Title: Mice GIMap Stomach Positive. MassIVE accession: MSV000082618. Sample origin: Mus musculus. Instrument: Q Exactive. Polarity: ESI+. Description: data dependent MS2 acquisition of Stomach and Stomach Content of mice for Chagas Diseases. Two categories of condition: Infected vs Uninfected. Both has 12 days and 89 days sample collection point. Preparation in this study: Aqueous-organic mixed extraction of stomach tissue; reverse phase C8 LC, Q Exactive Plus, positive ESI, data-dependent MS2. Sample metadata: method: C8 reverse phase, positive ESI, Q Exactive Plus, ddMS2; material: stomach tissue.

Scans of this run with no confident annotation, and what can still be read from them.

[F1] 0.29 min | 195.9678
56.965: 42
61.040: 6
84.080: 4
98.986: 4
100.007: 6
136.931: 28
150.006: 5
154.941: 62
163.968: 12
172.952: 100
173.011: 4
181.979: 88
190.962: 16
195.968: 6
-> Reads as inorganic or metal-containing ion.

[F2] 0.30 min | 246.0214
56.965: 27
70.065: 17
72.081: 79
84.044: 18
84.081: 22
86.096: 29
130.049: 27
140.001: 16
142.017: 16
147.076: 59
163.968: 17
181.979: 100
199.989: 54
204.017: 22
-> No annotation.

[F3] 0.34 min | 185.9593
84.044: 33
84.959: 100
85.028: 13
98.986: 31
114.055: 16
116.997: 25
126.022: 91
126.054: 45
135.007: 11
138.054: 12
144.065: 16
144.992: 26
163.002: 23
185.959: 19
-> No confident match or formula.

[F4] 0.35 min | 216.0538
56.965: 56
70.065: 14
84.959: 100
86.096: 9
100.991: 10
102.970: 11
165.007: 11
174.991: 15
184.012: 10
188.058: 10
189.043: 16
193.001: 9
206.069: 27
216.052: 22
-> Reads as calcium adduct ion (CaC7H14NO4+).

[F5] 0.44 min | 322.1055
58.995: 18 = C2H3S+
70.065: 24 = C4H8N+
76.021: 100 = C2H6NS+
84.044: 45 = C4H6NO+
90.037: 6 = C3H8NS+
90.055: 37 = C3H8NO2+
116.016: 29 = C4H6NOS+
130.050: 17 = C5H8NO3+
142.032: 10 = C6H8NOS+
144.011: 23 = C5H6NO2S+
176.037: 44 = C6H10NO3S+
193.064: 64 = C6H13N2O3S+
233.058: 26 = C8H13N2O4S+
322.106: 11 = C11H20N3O6S+ precursor
-> Tentatively COC(=O)CNC(=O)C(CS)NC(=O)CCC(N)C(=O)O or a related isomer (C11H19N3O6S, [M+H]+).
Structure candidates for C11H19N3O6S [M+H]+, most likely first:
COC(=O)CNC(=O)C(CS)NC(=O)CCC(N)C(=O)O 0.63
not listed 0.37

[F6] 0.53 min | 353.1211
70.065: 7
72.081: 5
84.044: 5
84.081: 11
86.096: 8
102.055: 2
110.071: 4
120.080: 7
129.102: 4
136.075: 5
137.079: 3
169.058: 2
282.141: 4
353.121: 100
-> Low-mass fragments fit 136.075 C8H10NO+, 129.102 C6H13N2O+, 120.080 C8H10N+, 110.071 C5H8N3+, 102.055 C4H8NO2+, 86.096 C5H12N+, 84.081 C5H10N+, 84.044 C4H6NO+, 72.081 C4H10N+, 70.065 C4H8N+. Often a marker: 136.075 (tyrosine immonium), 120.080 (phenylalanine immonium), 110.071 (histidine immonium); isomers are possible.

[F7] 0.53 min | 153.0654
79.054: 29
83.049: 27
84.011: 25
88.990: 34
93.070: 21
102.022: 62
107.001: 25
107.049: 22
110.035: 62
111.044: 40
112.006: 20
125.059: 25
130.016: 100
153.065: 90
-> Likely formula C7H8N2O2 ([M+H]+, ion C7H9N2O2+).

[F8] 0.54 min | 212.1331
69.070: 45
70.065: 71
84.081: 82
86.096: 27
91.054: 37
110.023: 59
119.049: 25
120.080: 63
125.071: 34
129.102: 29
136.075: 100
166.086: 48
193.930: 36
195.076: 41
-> No confident match or formula.

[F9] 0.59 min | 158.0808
56.050: 32 = C3H6N+
70.065: 54 = C4H8N+
78.997: 31
84.044: 27 = C4H6NO+
84.081: 30 = C5H10N+
84.959: 23
97.007: 44
98.060: 25 = C5H8NO+
106.992: 78
112.075: 93 = C6H10NO+
112.112: 100
125.002: 59
140.070: 24 = C7H10NO2+
158.080: 57 = C7H12NO3+ precursor
-> Composition C7H12NO3+; not identified further.

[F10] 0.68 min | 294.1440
56.050: 8 = C3H6N+
70.065: 15 = C4H8N+
72.081: 10 = C4H10N+
83.060: 50 = C4H7N2+
84.044: 63 = C4H6NO+
84.081: 21 = C5H10N+
86.096: 15 = C5H12N+
101.071: 7 = C4H9N2O+
120.080: 100 = C8H10N+
129.102: 7 = C6H13N2O+
166.086: 30 = C9H12NO2+
231.112: 19 = C13H15N2O2+
276.133: 58 = C14H18N3O3+
277.118: 32 = C14H17N2O4+
-> Tentatively Gln-Phe, NC(=O)CCC(N)C(=O)NC(Cc1ccccc1)C(=O)O or a related isomer (C14H19N3O4, [M+H]+).
Structure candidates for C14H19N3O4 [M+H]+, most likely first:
Gln-Phe, NC(=O)CCC(N)C(=O)NC(Cc1ccccc1)C(=O)O 0.68
not listed 0.32

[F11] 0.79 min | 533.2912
70.065: 10 = C4H8N+
74.060: 5 = C3H8NO+
84.044: 6 = C4H6NO+
84.081: 92 = C5H10N+
86.096: 71 = C5H12N+
88.039: 6 = C3H6NO2+
129.102: 100 = C6H13N2O+
130.049: 9 = C5H8NO3+
175.071: 6 = C6H11N2O4+
201.123: 7 = C9H17N2O3+
218.149: 14 = C9H20N3O3+
242.186: 5 = C12H24N3O2+
298.138: 5 = C13H20N3O5+
533.289: 50 = C22H41N6O9+ precursor
-> Ion formula probably C22H41N6O9+. Another ion of the same compound would help confirm this.

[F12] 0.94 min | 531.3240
70.065: 74 = C4H8N+
72.081: 15 = C4H10N+
74.060: 23 = C3H8NO+
84.044: 21 = C4H6NO+
84.081: 14 = C5H10N+
86.096: 25 = C5H12N+
112.087: 9 = C5H10N3+
115.086: 26 = C5H11N2O+
129.102: 22 = C6H13N2O+
143.082: 8 = C6H11N2O2+
271.175: 8 = C12H23N4O3+
288.154: 16 = C12H22N3O5+
418.240: 15 = C16H32N7O6+
531.323: 100 = C22H43N8O7+ precursor
-> Likely formula C22H42N8O7 ([M+H]+, ion C22H43N8O7+).
Structure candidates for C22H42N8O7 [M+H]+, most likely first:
CC(C)CC(NC(=O)C(CCCNC(=N)N)NC(=O)C(NC(=O)C(C)NC(=O)C(C)N)C(C)O)C(=O)O (in silico) 0.08
CCC(C)C(NC(=O)C(CCCNC(=N)N)NC(=O)C(NC(=O)C(C)NC(=O)C(C)N)C(C)O)C(=O)O (in silico) 0.04
not listed 0.88

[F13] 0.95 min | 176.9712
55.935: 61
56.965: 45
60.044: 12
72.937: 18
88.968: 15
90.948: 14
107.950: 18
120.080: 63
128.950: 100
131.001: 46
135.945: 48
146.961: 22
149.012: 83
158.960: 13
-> Reads as inorganic or metal-containing ion.

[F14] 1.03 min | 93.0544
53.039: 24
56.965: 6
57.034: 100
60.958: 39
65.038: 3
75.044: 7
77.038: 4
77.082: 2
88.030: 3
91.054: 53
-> Likely formula C3H8O3 ([M+H]+, ion C3H9O3+).

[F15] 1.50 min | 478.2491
55.054: 7 = C4H7+
60.044: 13 = C2H6NO+
70.065: 19 = C4H8N+
72.081: 100 = C4H10N+
86.096: 19 = C5H12N+
116.070: 8 = C5H10NO2+
120.080: 9 = C8H10N+
134.081: 14 = C5H12NO3+
185.092: 20 = C8H13N2O3+
203.102: 19 = C8H15N2O4+
221.112: 16 = C8H17N2O5+
240.134: 14 = C11H18N3O3+
345.176: 7 = C14H25N4O6+
442.229: 11 = C19H32N5O7+
-> Likely formula C19H35N5O9 ([M+H]+, ion C19H36N5O9+).

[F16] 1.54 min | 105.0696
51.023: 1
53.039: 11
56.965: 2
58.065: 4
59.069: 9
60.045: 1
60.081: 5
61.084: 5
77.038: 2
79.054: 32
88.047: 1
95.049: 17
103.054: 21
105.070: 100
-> Composition C8H9+; not identified further. May be an in-source fragment.

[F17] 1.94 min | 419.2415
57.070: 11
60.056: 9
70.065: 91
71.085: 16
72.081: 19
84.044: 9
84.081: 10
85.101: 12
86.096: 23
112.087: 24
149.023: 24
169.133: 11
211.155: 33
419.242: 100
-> Low-mass fragments fit 169.133 C9H17N2O+, 112.087 C5H10N3+, 86.096 C5H12N+, 85.101 C6H13+, 84.081 C5H10N+, 84.044 C4H6NO+, 72.081 C4H10N+, 71.085 C5H11+, 70.065 C4H8N+, 57.070 C4H9+. Often a marker: 86.096 (leucine or isoleucine immonium), 70.065 (proline immonium); isomers are possible. Tentative formulas, best first: C17H35N6O4S+ 0.36; C25H31N4O2+ 0.14.

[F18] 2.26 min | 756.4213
70.065: 100 = C4H8N+
83.060: 11 = C4H7N2+
84.044: 45 = C4H6NO+
84.081: 20 = C5H10N+
86.096: 97 = C5H12N+
101.071: 22 = C4H9N2O+
129.102: 14 = C6H13N2O+
131.081: 11 = C5H11N2O2+
131.117: 21 = C6H15N2O+
157.097: 11 = C7H13N2O2+
167.081: 12 = C8H11N2O2+
242.149: 18 = C11H20N3O3+
370.207: 22
387.223: 40
-> Likely formula C33H57N9O11 ([M+H]+, ion C33H58N9O11+). Class: Polypeptides.

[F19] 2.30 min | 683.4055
70.065: 100 = C4H8N+
72.081: 61 = C4H10N+
84.081: 13 = C5H10N+
86.096: 33 = C5H12N+
87.055: 18 = C3H7N2O+
110.071: 10 = C5H8N3+
143.117: 12 = C7H15N2O+
171.112: 10 = C8H15N2O2+
183.149: 30 = C10H19N2O+
211.143: 19 = C11H19N2O2+
285.155: 8 = C12H21N4O4+
399.259: 17
495.291: 10 = C23H39N6O6+
594.359: 9 = C28H48N7O7+
-> Ion formula probably C31H55N8O9+.

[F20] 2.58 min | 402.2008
60.081: 4 = C3H10N+
85.028: 33 = C4H5O2+
120.080: 8 = C8H10N+
132.080: 3
134.096: 4 = C9H12N+
159.091: 4 = C10H11N2+
179.094: 4
185.070: 8 = C11H9N2O+
199.086: 5 = C12H11N2O+
217.097: 9 = C12H13N2O2+
218.081: 8 = C12H12NO3+
245.091: 9 = C13H13N2O3+
250.107: 7 = C13H16NO4+
277.117: 100 = C14H17N2O4+
-> Ion formula probably C21H28N3O5+.

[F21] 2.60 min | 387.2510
81.069: 24
93.069: 26
95.084: 29
105.070: 28 = C8H9+
107.085: 23 = C8H11+
119.085: 22 = C9H11+
121.101: 18 = C9H13+
131.085: 18 = C10H11+
145.101: 26 = C11H13+
157.101: 21 = C12H13+
159.116: 29 = C12H15+
335.236: 24
353.246: 100
371.257: 90
-> Composition C24H35O4+; not identified further.

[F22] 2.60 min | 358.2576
55.054: 9 = C4H7+
60.081: 10 = C3H10N+
67.054: 19 = C5H7+
69.070: 11 = C5H9+
72.081: 40 = C4H10N+
81.070: 56 = C6H9+
85.028: 23 = C4H5O2+
86.096: 100 = C5H12N+
95.085: 59 = C7H11+
137.132: 15 = C10H17+
146.117: 24 = C7H16NO2+
185.164: 40
213.159: 28
358.259: 94 = C19H36NO5+ precursor
-> Likely the lipid CAR 12:1;O (C19H35NO5, [M+H]+).

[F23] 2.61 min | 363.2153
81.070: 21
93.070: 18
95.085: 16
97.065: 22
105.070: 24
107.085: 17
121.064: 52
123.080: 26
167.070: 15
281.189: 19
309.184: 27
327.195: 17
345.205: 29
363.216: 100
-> Precursor loses H2O to 345.205, 2 H2O to 327.195, 3 H2O to 309.184. Low-mass fragments fit 167.070 C9H11O3+, 123.080 C8H11O+, 121.064 C8H9O+, 107.085 C8H11+, 105.070 C8H9+, 97.065 C6H9O+, 95.085 C7H11+, 93.070 C7H9+, 81.070 C6H9+.

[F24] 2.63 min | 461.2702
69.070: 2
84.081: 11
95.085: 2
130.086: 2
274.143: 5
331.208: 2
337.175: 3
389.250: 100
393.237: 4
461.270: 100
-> Low-mass fragments fit 84.081 C5H10N+.

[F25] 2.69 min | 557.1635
60.081: 10
67.054: 8 = C5H7+
76.021: 8
79.054: 10 = C6H7+
84.044: 10
84.081: 7
85.028: 59 = C4H5O2+
91.054: 9 = C7H7+
93.070: 8 = C7H9+
117.033: 18 = C8H5O+
130.050: 9
145.028: 44 = C9H5O2+
169.049: 11 = C8H9O4+
177.054: 100 = C10H9O3+
-> Ion formula probably C28H29O12+.

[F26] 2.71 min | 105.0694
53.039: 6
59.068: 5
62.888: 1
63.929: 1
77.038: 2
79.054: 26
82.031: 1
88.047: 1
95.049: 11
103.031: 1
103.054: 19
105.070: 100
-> Composition C8H9+; not identified further.

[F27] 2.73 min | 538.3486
60.081: 12 = C3H10N+
71.073: 4
81.070: 2
86.096: 44 = C5H12N+
98.984: 3
104.107: 52 = C5H14NO+
124.999: 28 = C2H6O4P+
148.003: 5
184.073: 100 = C5H15NO4P+
520.338: 11 = C26H51NO7P+
538.349: 14 = C26H53NO8P+ precursor
-> Likely the lipid LPC 18:1;O (C26H52NO8P, [M+H]+).

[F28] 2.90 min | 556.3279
67.054: 20 = C5H7+
81.070: 24 = C6H9+
93.070: 17 = C7H9+
95.085: 32 = C7H11+
105.070: 21 = C8H9+
107.085: 17 = C8H11+
126.022: 19 = C2H8NO3S+
145.101: 27 = C11H13+
157.101: 25 = C12H13+
159.116: 29 = C12H15+
267.210: 25 = C20H27+
377.283: 27 = C27H37O+
502.297: 100 = C29H44NO4S+
520.309: 19 = C29H46NO5S+
-> Ion formula probably C29H50NO7S+. This spectrum alone may not be enough to confirm it.

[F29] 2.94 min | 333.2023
58.065: 6
67.054: 1 = C5H7+
69.070: 1 = C5H9+
81.070: 2 = C6H9+
91.054: 15 = C7H7+
92.057: 6
93.070: 1 = C7H9+
95.085: 1 = C7H11+
109.101: 1 = C8H13+
119.085: 3 = C9H11+
120.088: 2
240.268: 1
241.271: 3
333.202: 100 = C18H30NaO4+ precursor
-> Likely formula C18H30O4 ([M+Na]+, ion C18H30NaO4+).
